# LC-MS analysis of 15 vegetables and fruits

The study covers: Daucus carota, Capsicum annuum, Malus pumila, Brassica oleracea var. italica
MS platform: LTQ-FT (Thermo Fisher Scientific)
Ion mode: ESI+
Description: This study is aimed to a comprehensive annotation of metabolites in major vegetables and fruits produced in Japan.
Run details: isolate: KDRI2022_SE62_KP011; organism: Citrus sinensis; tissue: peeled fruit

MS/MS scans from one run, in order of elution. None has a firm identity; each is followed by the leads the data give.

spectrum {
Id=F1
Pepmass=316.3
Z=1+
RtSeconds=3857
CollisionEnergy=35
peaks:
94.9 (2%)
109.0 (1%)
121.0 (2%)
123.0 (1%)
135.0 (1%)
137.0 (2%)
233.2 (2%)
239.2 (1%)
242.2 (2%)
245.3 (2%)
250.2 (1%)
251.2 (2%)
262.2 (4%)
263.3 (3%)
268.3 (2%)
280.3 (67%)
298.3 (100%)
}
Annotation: Ion formula probably C18H38NO3+. This spectrum alone may not be enough to confirm it. Confidence 0.82.

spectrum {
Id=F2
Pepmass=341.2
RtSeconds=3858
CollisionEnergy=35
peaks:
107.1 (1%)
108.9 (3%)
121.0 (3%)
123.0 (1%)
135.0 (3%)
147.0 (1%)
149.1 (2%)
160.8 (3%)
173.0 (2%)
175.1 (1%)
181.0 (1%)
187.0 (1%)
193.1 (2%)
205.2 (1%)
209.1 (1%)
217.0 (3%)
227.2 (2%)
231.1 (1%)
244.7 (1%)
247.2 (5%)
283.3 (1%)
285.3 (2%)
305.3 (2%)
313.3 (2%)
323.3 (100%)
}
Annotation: Ion formula probably C23H33O2+. This spectrum alone may not be enough to confirm it.

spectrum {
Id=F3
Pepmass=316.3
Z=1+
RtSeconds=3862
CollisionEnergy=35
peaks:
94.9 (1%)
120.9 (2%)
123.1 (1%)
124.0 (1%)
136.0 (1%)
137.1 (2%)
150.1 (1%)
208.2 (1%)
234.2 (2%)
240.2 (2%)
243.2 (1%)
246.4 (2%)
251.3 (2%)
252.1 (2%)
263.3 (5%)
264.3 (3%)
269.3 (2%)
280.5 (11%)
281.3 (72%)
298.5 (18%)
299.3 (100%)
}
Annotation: Ion formula probably C18H38NO3+. This spectrum alone may not be enough to confirm it.

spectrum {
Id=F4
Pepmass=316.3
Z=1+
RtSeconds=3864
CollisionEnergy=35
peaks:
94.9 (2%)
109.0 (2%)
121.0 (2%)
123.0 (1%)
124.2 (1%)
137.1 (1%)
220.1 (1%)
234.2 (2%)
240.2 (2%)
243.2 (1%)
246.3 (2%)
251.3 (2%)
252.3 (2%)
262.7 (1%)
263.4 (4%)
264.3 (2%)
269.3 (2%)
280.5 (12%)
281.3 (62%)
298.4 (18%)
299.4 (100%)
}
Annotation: Ion formula probably C18H38NO3+. This spectrum alone may not be enough to confirm it.

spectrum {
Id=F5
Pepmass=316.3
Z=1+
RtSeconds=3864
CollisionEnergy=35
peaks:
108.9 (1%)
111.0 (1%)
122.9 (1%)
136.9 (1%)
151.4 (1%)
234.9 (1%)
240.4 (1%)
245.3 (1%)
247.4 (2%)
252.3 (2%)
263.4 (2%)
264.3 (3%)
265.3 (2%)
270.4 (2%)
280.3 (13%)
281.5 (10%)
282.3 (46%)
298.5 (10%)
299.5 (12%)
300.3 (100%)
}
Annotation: Ion formula probably C18H38NO3+. This spectrum alone may not be enough to confirm it.

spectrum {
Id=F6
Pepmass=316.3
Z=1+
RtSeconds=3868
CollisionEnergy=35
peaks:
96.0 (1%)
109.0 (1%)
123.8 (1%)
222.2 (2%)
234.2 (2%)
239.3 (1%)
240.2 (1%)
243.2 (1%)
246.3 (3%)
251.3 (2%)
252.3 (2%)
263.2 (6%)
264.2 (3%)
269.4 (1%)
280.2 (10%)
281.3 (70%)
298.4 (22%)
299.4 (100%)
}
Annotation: Ion formula probably C18H38NO3+. This spectrum alone may not be enough to confirm it.

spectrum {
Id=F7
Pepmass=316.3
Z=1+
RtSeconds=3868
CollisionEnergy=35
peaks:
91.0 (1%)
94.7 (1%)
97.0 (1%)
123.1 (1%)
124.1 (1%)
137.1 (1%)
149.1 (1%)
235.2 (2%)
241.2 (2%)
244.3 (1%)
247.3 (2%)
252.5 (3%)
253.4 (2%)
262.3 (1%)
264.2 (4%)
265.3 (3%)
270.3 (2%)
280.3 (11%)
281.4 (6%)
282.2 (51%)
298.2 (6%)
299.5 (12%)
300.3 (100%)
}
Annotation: Ion formula probably C18H38NO3+. This spectrum alone may not be enough to confirm it.

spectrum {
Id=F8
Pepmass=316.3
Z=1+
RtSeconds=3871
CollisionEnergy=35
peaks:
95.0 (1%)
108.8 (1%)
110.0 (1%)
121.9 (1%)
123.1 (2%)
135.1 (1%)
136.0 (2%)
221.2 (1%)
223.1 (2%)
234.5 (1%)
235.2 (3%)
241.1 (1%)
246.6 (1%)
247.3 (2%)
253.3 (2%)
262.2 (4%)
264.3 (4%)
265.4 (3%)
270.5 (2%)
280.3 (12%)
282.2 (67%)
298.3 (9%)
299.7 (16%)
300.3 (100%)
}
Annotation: Ion formula probably C18H38NO3+. This spectrum alone may not be enough to confirm it.

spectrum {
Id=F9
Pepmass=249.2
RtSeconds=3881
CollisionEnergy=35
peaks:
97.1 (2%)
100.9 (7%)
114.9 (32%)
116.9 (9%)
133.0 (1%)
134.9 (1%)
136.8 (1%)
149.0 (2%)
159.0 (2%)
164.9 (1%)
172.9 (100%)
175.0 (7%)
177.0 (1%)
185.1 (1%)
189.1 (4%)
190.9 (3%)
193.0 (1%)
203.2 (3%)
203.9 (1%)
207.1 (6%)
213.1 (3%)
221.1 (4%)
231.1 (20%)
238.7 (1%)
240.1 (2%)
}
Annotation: Ion formula probably C13H29O4+. This spectrum alone may not be enough to confirm it.

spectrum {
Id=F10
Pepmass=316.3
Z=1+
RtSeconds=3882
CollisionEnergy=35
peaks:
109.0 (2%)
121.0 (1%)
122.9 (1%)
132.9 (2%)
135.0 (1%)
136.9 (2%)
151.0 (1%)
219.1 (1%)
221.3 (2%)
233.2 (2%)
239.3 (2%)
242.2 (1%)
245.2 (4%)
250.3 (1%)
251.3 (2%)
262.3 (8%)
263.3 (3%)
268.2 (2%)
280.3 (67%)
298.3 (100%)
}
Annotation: Ion formula probably C18H38NO3+. This spectrum alone may not be enough to confirm it.

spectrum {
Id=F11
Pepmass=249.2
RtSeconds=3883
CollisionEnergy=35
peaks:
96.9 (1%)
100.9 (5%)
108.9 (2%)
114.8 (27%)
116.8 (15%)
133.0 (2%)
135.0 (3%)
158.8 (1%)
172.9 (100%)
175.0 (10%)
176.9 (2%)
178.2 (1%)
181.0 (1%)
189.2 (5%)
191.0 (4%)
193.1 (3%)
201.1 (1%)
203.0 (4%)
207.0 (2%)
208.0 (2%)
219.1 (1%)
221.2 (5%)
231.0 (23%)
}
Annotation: Ion formula probably C13H29O4+. This spectrum alone may not be enough to confirm it.

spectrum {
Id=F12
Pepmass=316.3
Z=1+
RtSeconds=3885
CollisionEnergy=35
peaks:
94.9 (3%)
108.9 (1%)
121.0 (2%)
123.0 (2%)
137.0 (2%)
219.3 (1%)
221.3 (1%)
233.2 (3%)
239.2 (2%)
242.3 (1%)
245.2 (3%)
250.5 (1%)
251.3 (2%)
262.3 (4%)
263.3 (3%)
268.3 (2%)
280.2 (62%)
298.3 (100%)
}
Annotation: Ion formula probably C18H38NO3+. This spectrum alone may not be enough to confirm it.

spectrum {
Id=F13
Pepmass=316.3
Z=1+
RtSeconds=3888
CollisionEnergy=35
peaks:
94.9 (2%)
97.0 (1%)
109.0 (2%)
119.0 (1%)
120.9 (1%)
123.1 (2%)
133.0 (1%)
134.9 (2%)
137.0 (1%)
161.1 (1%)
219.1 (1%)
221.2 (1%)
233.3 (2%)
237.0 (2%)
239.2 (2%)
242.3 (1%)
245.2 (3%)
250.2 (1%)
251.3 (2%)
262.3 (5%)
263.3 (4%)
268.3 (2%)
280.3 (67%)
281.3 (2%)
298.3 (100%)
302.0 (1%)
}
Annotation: Ion formula probably C18H38NO3+. This spectrum alone may not be enough to confirm it.

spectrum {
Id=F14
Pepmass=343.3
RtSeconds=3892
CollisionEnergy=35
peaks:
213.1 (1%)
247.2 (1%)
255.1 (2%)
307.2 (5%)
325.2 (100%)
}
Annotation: Ion formula probably C20H39O2S+. This spectrum alone may not be enough to confirm it.

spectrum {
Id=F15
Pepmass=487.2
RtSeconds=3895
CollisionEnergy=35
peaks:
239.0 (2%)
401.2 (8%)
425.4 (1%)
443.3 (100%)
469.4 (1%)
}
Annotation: Ion formula probably C21H36NaO11+. This spectrum alone may not be enough to confirm it.

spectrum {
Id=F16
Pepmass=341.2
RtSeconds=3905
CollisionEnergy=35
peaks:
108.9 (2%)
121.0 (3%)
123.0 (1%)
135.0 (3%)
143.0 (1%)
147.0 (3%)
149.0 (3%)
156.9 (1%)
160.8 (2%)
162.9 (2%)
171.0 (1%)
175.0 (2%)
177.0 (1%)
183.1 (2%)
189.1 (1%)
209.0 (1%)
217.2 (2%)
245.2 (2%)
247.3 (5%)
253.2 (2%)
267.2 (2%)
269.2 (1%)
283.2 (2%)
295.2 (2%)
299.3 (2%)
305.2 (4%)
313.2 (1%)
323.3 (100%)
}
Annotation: Ion formula probably C23H33O2+. This spectrum alone may not be enough to confirm it.
